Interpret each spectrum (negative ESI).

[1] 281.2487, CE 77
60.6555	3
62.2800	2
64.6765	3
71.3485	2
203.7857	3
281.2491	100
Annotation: The ion is C18H33O2-. This scan alone may not settle the call. Retention 740 s.

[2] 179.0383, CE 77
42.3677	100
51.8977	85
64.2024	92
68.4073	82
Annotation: Reads as inorganic or metal-containing ion. This scan alone may not settle the call. Retention 740 s.

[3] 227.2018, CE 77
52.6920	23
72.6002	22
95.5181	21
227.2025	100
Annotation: Ion formula probably C14H27O2-. This scan alone may not settle the call. Retention 740 s.

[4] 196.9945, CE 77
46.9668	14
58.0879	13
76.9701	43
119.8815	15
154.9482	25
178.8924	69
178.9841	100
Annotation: Reads as inorganic or metal-containing ion. Retention 740 s.

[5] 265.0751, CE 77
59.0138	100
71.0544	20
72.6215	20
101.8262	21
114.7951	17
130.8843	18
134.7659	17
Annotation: Ion formula probably C10H17O6S-. Some main peaks are unassigned, so the spectrum may be mixed. Retention 741 s.

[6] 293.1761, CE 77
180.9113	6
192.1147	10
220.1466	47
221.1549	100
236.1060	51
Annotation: Formula candidates: C17H25O4- 0.87. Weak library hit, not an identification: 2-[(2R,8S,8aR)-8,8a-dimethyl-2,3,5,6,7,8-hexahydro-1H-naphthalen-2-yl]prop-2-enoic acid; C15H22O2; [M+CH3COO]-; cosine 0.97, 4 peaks. Retention 741 s.

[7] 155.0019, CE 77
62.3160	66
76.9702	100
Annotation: Ion formula probably C3H7O5S-. This scan alone may not settle the call. Retention 741 s.
Peak assignments: 76.9702: CHO2S- (loss of C2H6O3)

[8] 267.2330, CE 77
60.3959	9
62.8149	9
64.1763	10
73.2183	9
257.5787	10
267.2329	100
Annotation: Ion formula probably C17H31O2-. This scan alone may not settle the call. Retention 741 s.

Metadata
Organism: Escherichia coli
Mass spectrometer: Thermo Orbitrap Exploris 240
Sample metadata: time: 2 h; material: bacterial cell pellet; strain: clinical isolate; dose: 4x MIC
Data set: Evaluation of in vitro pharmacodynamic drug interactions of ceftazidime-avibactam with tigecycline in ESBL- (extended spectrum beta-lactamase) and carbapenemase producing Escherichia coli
